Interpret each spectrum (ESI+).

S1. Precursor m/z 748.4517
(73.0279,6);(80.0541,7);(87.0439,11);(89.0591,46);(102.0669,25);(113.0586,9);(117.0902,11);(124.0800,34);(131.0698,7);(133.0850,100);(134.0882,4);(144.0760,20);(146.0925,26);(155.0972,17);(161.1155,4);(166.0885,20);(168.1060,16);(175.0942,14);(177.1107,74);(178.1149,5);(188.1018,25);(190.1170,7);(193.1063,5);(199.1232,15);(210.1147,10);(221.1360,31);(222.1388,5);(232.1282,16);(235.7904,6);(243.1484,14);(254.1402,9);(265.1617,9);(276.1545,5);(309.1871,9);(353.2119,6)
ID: Ion formula probably C32H66N3O16+. Confidence 0.58. Eluted at 298 s.
Annotated peaks: 353.2119 C23H29O3+ | 276.1545 C11H22N3O5+ | 265.1617 C12H25O6+ | 254.1402 C13H20NO4+ | 243.1484 C15H19N2O+ | 199.1232 C13H15N2+ | 193.1063 C8H17O5+ | 190.1170 C7H16N3O3+ | 117.0902 C6H13O2+ | 113.0586 C6H9O2+ | 102.0669 C3H8N3O+ | 89.0591 C4H9O2+ | 87.0439 C4H7O2+ | 73.0279 C3H5O2+
Ranked candidates for C32H65N3O16 [M+H]+: [N-]=[N+]=NCCOCCOCCOCCOCCOCCOCCOCCOCCOCCOCCOCCOCCOCCOCCOCCO, p=46% | not listed, p=54%

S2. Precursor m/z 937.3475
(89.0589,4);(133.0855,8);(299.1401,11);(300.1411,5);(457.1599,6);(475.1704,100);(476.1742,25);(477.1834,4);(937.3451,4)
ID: Tentatively Bilirubin diglucuronide, C=CC1=C(C)C(=Cc2[nH]c(Cc3[nH]c(C=C4NC(=O)C(C)=C4C=C)c(C)c3CCC(=O)OC3OC(C(=O)O)C(O)C(O)C3O)c(CCC(=O)OC3OC(C(=O)O)C(O)C(O)C3O)c2C)NC1=O or a related isomer (C45H52N4O18, [M+H]+). Class: Tetrapyrroles and derivatives. Confidence 0.52. Eluted at 302 s.
Annotated peaks: 937.3451 C45H53N4O18+ precursor | 89.0589 C4H9O2+
Ranked candidates for C45H52N4O18 [M+H]+: Bilirubin diglucuronide, C=CC1=C(C)C(=Cc2[nH]c(Cc3[nH]c(C=C4NC(=O)C(C)=C4C=C)c(C)c3CCC(=O)OC3OC(C(=O)O)C(O)C(O)C3O)c(CCC(=O)OC3OC(C(=O)O)C(O)C(O)C3O)c2C)NC1=O, p=30% | C=CC1=C(C)C(OC(=O)C2OC(O)C(O)C(O)C2O)=NC1=Cc1[nH]c(Cc2[nH]c(C=C3N=C(OC(=O)C4OC(O)C(O)C(O)C4O)C(C=C)=C3C)c(C)c2CCC(=O)O)c(CCC(=O)O)c1C, p=4% | not listed, p=66%

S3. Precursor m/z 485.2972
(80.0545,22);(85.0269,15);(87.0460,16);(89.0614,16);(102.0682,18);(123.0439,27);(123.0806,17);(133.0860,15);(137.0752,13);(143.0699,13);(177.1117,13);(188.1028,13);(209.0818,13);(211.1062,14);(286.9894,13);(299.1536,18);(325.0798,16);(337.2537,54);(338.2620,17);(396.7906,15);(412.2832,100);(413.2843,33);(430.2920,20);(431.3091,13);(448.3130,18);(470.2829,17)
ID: Ion formula probably C22H45O11+. This ion alone may not settle the call. Much of the strong signal is not assigned to this ion. Eluted at 303 s.

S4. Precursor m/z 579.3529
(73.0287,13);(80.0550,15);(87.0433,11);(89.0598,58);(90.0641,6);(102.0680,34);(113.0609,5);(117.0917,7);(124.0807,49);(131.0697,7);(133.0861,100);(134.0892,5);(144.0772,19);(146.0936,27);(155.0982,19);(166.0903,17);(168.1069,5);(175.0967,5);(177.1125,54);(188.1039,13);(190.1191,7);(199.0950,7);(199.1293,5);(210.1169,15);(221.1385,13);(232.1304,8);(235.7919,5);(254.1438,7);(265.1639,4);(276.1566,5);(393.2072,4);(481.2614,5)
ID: Ion formula probably C32H51O9+. This ion alone may not settle the call. Confidence 0.55. Eluted at 304 s.
Annotated peaks: 481.2614 C29H37O6+ (loss of C3H14O3) | 393.2072 C18H33O9+ | 265.1639 C12H25O6+ | 199.0950 C10H15O4+ | 175.0967 C8H15O4+ | 117.0917 C6H13O2+ | 113.0609 C6H9O2+ | 87.0433 C4H7O2+ | 73.0287 C3H5O2+

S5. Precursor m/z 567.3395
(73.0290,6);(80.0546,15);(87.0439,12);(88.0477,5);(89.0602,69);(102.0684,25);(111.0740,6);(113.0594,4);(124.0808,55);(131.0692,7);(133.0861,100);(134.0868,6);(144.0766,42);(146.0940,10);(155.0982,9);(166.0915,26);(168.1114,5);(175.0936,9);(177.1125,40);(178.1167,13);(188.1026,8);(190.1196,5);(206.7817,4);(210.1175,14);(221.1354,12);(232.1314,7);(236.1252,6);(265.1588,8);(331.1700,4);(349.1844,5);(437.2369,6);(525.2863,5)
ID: Ion formula probably C27H51O12+. Confidence 0.70. Eluted at 308 s.
Annotated peaks: 525.2863 C24H45O12+ (loss of C3H6) | 437.2369 C20H37O10+ | 349.1844 C16H29O8+ | 265.1588 C19H21O+ | 113.0594 C6H9O2+ | 89.0602 C4H9O2+ | 87.0439 C4H7O2+ | 73.0290 C3H5O2+
Ranked candidates for C27H52O13 [M+H-H2O]+: C#CCOCCOCCOCCOCCOCCOCCOCCOCCOCCOCCOCCOCCO, p=40% | CC=C(C)C(=O)OCCOCCOCCOCCOCCOCCOCCOCCOCCOCCOCCO, p=3% | not listed, p=57%

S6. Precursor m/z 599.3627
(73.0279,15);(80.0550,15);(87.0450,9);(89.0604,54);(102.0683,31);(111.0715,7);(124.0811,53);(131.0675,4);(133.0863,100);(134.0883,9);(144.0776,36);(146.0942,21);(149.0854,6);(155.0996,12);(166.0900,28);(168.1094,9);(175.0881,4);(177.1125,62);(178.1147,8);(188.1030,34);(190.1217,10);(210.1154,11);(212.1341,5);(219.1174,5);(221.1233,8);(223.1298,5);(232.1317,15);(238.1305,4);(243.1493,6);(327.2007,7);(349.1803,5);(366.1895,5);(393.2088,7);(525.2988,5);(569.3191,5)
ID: [M+H-2H2O]+ of C28H58O15; probably HO-PEG14-OH, OCCOCCOCCOCCOCCOCCOCCOCCOCCOCCOCCOCCOCCOCCO or a near isomer. Confidence 0.72. Eluted at 314 s.
Annotated peaks: 569.3191 C26H49O13+ (loss of C2H6) | 393.2088 C18H33O9+ | 327.2007 C14H31O8+ | 219.1174 C17H15+ | 89.0604 C4H9O2+ | 87.0450 C4H7O2+ | 73.0279 C3H5O2+
Ranked candidates: HO-PEG14-OH, OCCOCCOCCOCCOCCOCCOCCOCCOCCOCCOCCOCCOCCOCCO as [M+H-2H2O]+, p=44% | CCOC(=O)CCOCCOCCOCCOCCOCCOCCOCCOCCOCCC(=O)OC(C)(C)C as [M+H]+, p=8% | C=CCOCCOCCOCCOCCOCCOCCOCCOCCOCCOCCOCCC(=O)OCC as [M+H]+, p=3% | CCOC(=O)CCOCCOCCOCCOCCOCCOCCOCCOCCOCCOC1CCCCO1 as [M+H]+, p=3% | not listed, p=42%

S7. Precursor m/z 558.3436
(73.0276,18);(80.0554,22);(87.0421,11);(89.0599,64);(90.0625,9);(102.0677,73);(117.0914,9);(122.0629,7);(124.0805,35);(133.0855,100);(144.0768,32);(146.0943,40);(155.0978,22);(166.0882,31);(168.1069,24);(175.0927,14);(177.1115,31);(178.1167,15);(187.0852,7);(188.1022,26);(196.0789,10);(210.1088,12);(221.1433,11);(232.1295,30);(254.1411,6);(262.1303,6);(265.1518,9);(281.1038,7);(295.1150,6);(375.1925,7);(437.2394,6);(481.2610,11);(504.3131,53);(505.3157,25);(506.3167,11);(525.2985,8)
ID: Ion C29H52NO7S+, likely [M+H]+ of C29H51NO7S; structure open. Class: Steroids and steroid derivatives. This scan alone may not settle the call. Confidence 0.75. Eluted at 315 s.
Annotated peaks: 504.3131 C29H46NO4S+ (loss of 3 H2O) | 481.2610 C26H41O6S+ (loss of C3H11NO) | 262.1303 C11H20NO6+ | 196.0789 C10H14NOS+ | 122.0629 C4H12NOS+ | 117.0914 C6H13O2+ | 87.0421 C4H7O2+ | 73.0276 C3H5O2+
Ranked candidates for C29H51NO7S [M+H]+: CC(CCCC(C)C1CCC2C3C(O)CC4CC(O)CCC4(C)C3CC(O)C12C)C(=O)NCCS(=O)(=O)O, p=22% | CC(CCCC(C)C1C(O)CC2C3C(O)CC4CC(O)CCC4(C)C3CCC21C)C(=O)NCCS(=O)(=O)O (in silico), p=5% | CC(CCCC(C)C1CCC2C3C(O)CC4CC(O)CC(O)C4(C)C3CCC12C)C(=O)NCCS(=O)(=O)O, p=4% | not listed, p=69%

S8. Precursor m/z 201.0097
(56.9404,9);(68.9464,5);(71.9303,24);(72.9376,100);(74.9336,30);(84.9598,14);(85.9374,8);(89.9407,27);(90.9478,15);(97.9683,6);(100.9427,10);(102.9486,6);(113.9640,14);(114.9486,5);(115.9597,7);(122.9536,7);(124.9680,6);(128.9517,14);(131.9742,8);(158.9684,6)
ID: Likely inorganic or metal-containing ion. Confidence 0.80. Eluted at 824 s.

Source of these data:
Sample origin: Homo sapiens
MS platform: maXis
Material: feces
Clinical group: ulcerative colitis
Dataset: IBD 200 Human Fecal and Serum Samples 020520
Tags: human, fecal, IBD
